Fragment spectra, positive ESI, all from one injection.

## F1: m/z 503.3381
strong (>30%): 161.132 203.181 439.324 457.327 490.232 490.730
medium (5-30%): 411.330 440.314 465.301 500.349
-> Composition C30H47O6+; not identified further. Retention 6.5 min.

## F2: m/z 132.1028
strong (>30%): 86.097 [C5H12N+ (CH2O2 lost)] 132.103 [C6H14NO2+ precursor]
medium (5-30%): 103.135 113.962
-> Ion C6H14NO2+, likely [M+H]+ of C6H13NO2; structure open. Class: Carboxylic acids and derivatives. Confidence 0.86. Retention 6.5 min.
Ranked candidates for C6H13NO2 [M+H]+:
  Isoleucine, CCC(C)C(N)C(=O)O, p=0.30
  Leucine, CC(C)CC(N)C(=O)O, p=0.04
  other, p=0.66

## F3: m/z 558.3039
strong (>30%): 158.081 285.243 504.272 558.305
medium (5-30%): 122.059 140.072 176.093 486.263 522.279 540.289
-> Mass differences fit 3 H2O to 504.272. By mass alone: 140.072 C7H10NO2+. Retention 6.5 min.

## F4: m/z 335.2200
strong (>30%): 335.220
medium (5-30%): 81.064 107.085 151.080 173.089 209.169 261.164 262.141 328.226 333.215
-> Tentative composition C20H31O4+. This scan alone may not settle the call. Retention 6.5 min.

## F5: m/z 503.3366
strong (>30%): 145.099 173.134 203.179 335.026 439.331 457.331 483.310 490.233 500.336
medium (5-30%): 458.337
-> Tentative composition C30H47O6+. Retention 6.5 min.

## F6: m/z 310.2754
strong (>30%): 292.263 [C19H34NO+ (H2O lost)] 310.277 [C19H36NO2+ precursor]
medium (5-30%): 81.069 [C6H9+] 95.085 [C7H11+] 107.086 [C8H11+] 109.103 [C8H13+] 179.184 191.176 293.269 294.269
-> Tentative composition C19H36NO2+. Confidence 0.87. Retention 6.6 min.

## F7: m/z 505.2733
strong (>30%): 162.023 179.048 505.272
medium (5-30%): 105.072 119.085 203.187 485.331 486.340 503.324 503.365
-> No confident match or formula. Retention 6.6 min.

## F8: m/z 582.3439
strong (>30%): 146.060 [C9H8NO+] 174.058 192.067 [C10H10NO3+]
medium (5-30%): 144.000 162.056 [C9H8NO2+] 208.062 [C10H10NO4+] 236.059 563.267 580.297 580.329
-> Ion C34H48NO7+, likely [M+H]+ of C34H47NO7; structure open. Class: Steroids and steroid derivatives. This scan alone may not settle the call. Confidence 0.91. Retention 6.6 min.
Ranked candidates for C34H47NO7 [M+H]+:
  CC(CCC(=O)O)C1CCC2C3C(O)CC4CC(OC(=O)CC5C(=O)Nc6ccccc65)CCC4(C)C3CC(O)C12C (in silico), p=0.15
  other, p=0.85

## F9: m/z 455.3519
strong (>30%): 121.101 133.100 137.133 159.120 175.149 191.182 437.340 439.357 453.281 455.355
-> Tentative composition C30H47O3+. Retention 6.6 min.

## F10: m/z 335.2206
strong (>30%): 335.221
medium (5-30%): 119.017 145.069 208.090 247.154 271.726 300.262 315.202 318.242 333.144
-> Tentative composition C20H31O4+. This scan alone may not settle the call. Retention 6.6 min.

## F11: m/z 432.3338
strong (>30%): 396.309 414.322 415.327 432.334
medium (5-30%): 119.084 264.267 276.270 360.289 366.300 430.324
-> Mass differences fit H2O to 414.322. Ranked ion formulas (unconfirmed): C23H46NO6+, score 0.89. Top candidate: [M+H]+ of C23H45NO6. Under C23H46NO6+: assigned ions: 414.322 C23H44NO5+, 396.309 C23H42NO4+, 366.300 C22H40NO3+, 360.289 C23H38NO2+, 264.267 C18H34N+, 119.084 C9H11+. Retention 6.6 min.

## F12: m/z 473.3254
strong (>30%): 177.164 [C13H21+] 189.165 [C14H21+] 409.311 [C28H41O2+ (CH2O2 + H2O lost)] 455.313 [C29H43O4+ (H2O lost)] 461.794 473.320
medium (5-30%): 335.260 [C21H35O3+ (C8H10O2 lost)] 427.321 [C28H43O3+ (CH2O2 lost)] 443.285 456.321
-> Tentative composition C29H45O5+. Confidence 0.83. Retention 6.7 min.

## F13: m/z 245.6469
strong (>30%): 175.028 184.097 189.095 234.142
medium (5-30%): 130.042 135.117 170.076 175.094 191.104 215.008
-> Unassigned. Retention 6.7 min.

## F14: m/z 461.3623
strong (>30%): 161.134 [C12H17+] 177.164 [C13H21+] 201.166 367.308 425.339 [C29H45O2+ (2 H2O lost)] 426.342 443.353 [C29H47O3+ (H2O lost)] 444.359
medium (5-30%): 159.116 407.336
-> Ion C29H49O4+, likely [M+H]+ of C29H48O4; structure open. Confidence 0.79. Retention 6.7 min.

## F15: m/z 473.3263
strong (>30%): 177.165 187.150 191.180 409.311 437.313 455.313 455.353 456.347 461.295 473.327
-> Tentative composition C29H45O5+. Retention 6.7 min.

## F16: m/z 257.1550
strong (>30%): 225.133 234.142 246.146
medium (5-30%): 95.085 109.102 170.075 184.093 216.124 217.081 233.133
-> By mass alone: 109.102 C8H13+. Retention 6.7 min.

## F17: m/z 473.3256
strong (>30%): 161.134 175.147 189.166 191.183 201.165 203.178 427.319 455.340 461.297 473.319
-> Mass differences fit CH2O2 to 427.319. By mass alone: 161.134 C12H17+. Retention 6.8 min.

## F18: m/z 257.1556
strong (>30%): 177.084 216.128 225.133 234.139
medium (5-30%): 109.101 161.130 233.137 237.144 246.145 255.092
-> By mass alone: 109.101 C8H13+. Retention 6.8 min.

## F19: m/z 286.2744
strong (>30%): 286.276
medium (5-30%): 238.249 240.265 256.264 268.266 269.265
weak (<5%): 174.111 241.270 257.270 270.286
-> Composition C17H36NO2+; not identified further. This scan alone may not settle the call. Retention 6.8 min.

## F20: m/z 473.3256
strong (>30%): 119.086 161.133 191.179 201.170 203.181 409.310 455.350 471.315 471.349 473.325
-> Tentative composition C29H45O5+. Retention 6.8 min.

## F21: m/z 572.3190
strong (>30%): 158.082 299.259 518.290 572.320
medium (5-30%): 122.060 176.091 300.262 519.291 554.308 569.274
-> Mass differences fit H2O to 554.308, 3 H2O to 518.290. Retention 6.8 min.

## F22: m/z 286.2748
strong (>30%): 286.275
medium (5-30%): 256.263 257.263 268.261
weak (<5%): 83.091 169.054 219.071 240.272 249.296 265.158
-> Ion C17H36NO2+, likely [M+H]+ of C17H35NO2; structure open. Retention 6.8 min.

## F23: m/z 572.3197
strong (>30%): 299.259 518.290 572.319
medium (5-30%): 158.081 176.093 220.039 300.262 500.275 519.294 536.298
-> Mass differences fit 2 H2O to 536.298, 3 H2O to 518.290. Ranked ion formulas (unconfirmed): C32H46NO8+, score 0.53. Under C32H46NO8+: peaks explained: 536.298 C32H42NO6+, 518.290 C32H40NO5+, 299.259 C18H35O3+, 176.093 C7H14NO4+, 158.081 C7H12NO3+. Retention 6.8 min.

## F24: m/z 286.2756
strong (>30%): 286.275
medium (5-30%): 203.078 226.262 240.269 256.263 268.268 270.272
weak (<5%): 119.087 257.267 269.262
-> Tentative composition C17H36NO2+. Retention 6.8 min.

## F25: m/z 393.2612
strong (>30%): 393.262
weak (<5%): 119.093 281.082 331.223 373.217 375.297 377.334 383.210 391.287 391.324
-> Tentative composition C21H38NaO5+. This scan alone may not settle the call. Retention 6.8 min.

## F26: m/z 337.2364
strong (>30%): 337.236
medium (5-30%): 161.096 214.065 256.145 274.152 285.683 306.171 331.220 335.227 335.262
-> Tentative composition C20H33O4+. This spectrum alone may not be enough to confirm it. Retention 6.9 min.

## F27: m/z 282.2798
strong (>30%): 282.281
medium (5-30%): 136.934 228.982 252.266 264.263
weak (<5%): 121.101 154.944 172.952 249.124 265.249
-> Tentative composition C18H36NO+. Retention 6.9 min.

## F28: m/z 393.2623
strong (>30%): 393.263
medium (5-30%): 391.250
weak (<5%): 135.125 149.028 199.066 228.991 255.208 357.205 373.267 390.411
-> Tentative composition C21H38NaO5+. This scan alone may not settle the call. Retention 6.9 min.

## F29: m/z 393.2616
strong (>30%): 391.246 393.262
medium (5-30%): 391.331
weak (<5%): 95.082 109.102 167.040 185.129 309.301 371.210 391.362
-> Tentative composition C21H38NaO5+. This scan alone may not settle the call. Retention 6.9 min.

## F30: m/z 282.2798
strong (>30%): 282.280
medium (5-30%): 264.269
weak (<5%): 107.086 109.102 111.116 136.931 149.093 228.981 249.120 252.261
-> Composition C18H36NO+; not identified further. Retention 6.9 min.

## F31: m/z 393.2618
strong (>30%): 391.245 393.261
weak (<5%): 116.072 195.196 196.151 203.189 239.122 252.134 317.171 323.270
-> Tentative composition C21H38NaO5+. This scan alone may not settle the call. Retention 6.9 min.

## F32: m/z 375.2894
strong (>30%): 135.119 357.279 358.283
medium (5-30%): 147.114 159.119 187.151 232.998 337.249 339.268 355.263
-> Composition C24H39O3+; not identified further. Retention 6.9 min.

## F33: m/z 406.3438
strong (>30%): 406.344 [C24H44N3O2+ precursor]
medium (5-30%): 333.328 [C22H41N2+ (C2H3NO2 lost)] 334.331 360.338 [C23H42N3+ (CH2O2 lost)] 362.354 [C23H44N3+ (CO2 lost)]
weak (<5%): 220.174 227.863 295.198 335.338 345.331
-> Ion C24H44N3O2+, likely [M+H]+ of C24H43N3O2; structure open. This scan alone may not settle the call. Confidence 0.72. Retention 6.9 min.

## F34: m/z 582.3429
strong (>30%): 146.061 [C9H8NO+] 192.066 [C10H10NO3+] 355.265 [C24H35O2+]
medium (5-30%): 174.056 [C10H8NO2+] 193.072 213.159 356.260 [C23H34NO2+] 373.278 582.341 [C34H48NO7+ precursor]
weak (<5%): 546.320 [C34H44NO5+ (2 H2O lost)]
-> Ion C34H48NO7+, likely [M+H]+ of C34H47NO7; structure open. Class: Steroids and steroid derivatives. This scan alone may not settle the call. Confidence 0.87. Retention 6.9 min.
Ranked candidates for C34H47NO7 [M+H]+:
  CC(CCC(=O)O)C1CCC2C3C(O)CC4CC(OC(=O)CC5C(=O)Nc6ccccc65)CCC4(C)C3CC(O)C12C (in silico), p=0.13
  other, p=0.87

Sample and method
Source: Mus musculus
Instrument: maXis
Preparation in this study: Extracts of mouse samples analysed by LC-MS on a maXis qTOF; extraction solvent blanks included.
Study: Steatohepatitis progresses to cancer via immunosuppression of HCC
